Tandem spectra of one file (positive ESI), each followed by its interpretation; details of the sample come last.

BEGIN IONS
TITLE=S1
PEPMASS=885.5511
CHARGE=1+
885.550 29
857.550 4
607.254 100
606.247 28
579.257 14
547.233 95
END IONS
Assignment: Tentatively Pheophytin-b, C=Cc1c(C)c2cc3nc(c4c5[nH]c(cc6nc(cc1[nH]2)C(C=O)=C6CC)c(C)c5C(=O)C4C(=O)OC)C(CCC(=O)OCC=C(C)CCCC(C)CCCC(C)CCCC(C)C)C3C or a related isomer (C55H72N4O6, [M+H]+). Class: Tetrapyrroles and derivatives. Estimated probability 0.66. Observed at 8.1 min.
Ranked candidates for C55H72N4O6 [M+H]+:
- 0.66 Pheophytin-b, C=Cc1c(C)c2cc3nc(c4c5[nH]c(cc6nc(cc1[nH]2)C(C=O)=C6CC)c(C)c5C(=O)C4C(=O)OC)C(CCC(=O)OCC=C(C)CCCC(C)CCCC(C)CCCC(C)C)C3C
- 0.34 none of these
Peak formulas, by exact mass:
- m/z 547.233 C33H31N4O4+
- m/z 579.257 C34H35N4O5+
- m/z 606.247 C35H34N4O6+•
- m/z 607.254 C35H35N4O6+
- m/z 885.550 precursor

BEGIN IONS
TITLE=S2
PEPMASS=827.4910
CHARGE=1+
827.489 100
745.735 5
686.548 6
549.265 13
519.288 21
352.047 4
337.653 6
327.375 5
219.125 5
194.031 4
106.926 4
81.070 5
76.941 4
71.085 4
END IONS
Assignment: Tentative composition C45H72NaO12+. This ion alone may not settle the call. Observed at 8.1 min.

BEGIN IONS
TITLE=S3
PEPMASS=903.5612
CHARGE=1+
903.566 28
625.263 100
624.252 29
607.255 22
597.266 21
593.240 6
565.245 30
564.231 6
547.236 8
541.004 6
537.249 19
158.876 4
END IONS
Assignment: Tentatively C=Cc1c(C)c2cc3nc(c4c5nc(cc6[nH]c(cc1[nH]2)c(C)c6CC)C(C)=C5C(=O)OC4(O)C(=O)OC)C(CCC(=O)OCC=C(C)CCCC(C)CCCC(C)CCCC(C)C)C3C or a related isomer (C55H74N4O7, [M+H]+). This scan alone may not settle the call. Estimated probability 0.57. Observed at 8.1 min.
Ranked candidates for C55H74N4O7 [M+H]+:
- 0.57 C=Cc1c(C)c2cc3nc(c4c5nc(cc6[nH]c(cc1[nH]2)c(C)c6CC)C(C)=C5C(=O)OC4(O)C(=O)OC)C(CCC(=O)OCC=C(C)CCCC(C)CCCC(C)CCCC(C)C)C3C
- 0.43 none of these
Peak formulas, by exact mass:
- m/z 537.249 C32H33N4O4+
- m/z 547.236 C33H31N4O4+
- m/z 565.245 C33H33N4O5+
- m/z 593.240 C34H33N4O6+
- m/z 607.255 C35H35N4O6+
- m/z 625.263 C35H37N4O7+
- m/z 903.566 precursor

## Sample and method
Organism or sample type: Cordyline fruticosa
Instrument: Orbitrap Fusion
Setting: botanical garden, adult live plants
Material: flower
Dataset: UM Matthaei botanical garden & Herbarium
Tags: Plant peptides
